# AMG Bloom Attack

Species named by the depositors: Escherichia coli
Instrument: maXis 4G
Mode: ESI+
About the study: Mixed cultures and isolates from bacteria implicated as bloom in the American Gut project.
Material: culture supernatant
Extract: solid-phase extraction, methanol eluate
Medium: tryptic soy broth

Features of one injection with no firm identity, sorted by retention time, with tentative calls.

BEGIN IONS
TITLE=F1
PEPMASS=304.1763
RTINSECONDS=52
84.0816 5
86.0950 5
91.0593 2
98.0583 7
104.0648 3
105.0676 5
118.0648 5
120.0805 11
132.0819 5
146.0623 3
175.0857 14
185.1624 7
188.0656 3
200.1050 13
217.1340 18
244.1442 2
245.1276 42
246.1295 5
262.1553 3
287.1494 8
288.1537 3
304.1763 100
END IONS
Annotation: Best ion formula, uncertain: C15H22N5O2+. (p = 0.58).
Peaks: 84.0816 C5H10N+ | 86.0950 C5H12N+ | 98.0583 C5H8NO+ | 105.0676 C8H9+ | 118.0648 C8H8N+ | 120.0805 C8H10N+ | 175.0857 C10H11N2O+ | 200.1050 C13H14NO+ | 217.1340 C13H17N2O+ loss of C2H5N3O | 244.1442 C14H18N3O+ loss of CH4N2O | 245.1276 C14H17N2O2+ loss of CH5N3 | 262.1553 C14H20N3O2+ loss of CH2N2 | 287.1494 C15H19N4O2+ loss of NH3 | 304.1763 C15H22N5O2+ precursor
Possible structures for C15H21N5O2 [M+H]+ (probability): N=C(N)NCCCC1NC(=O)C(Cc2ccccc2)NC1=O: 38% | none of these: 62%

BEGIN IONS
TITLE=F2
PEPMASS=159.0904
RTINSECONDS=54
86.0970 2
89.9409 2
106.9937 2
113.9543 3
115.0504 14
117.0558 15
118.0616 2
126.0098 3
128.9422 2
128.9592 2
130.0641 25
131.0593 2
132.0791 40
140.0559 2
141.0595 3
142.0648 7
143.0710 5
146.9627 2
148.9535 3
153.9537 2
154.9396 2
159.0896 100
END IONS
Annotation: Composition C10H11N2+; not identified further. This scan alone may not settle the call. (p = 0.94).
Peaks: 130.0641 C9H8N+ loss of CH3N | 131.0593 C8H7N2+ loss of C2H4 | 132.0791 C9H10N+ loss of HCN | 142.0648 C10H8N+ loss of NH3 | 159.0896 C10H11N2+ precursor
Possible structures (probability): 1,2,3,4-tetrahydropyrrolo[2,3-b]indole, c1ccc2c3c([nH]c2c1)NCC3 as [M+H]+: 15% | 2-amino-1-(1H-indol-3-yl)ethanol, NCC(O)c1c[nH]c2ccccc12 as [M+H-H2O]+: 3% | none of these: 82%

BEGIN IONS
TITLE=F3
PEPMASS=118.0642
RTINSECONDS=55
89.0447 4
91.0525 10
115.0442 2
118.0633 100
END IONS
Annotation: Composition C8H8N+; not identified further. This scan alone may not settle the call. (p = 0.98).
Peaks: 91.0525 C7H7+ loss of HCN | 118.0633 C8H8N+ precursor
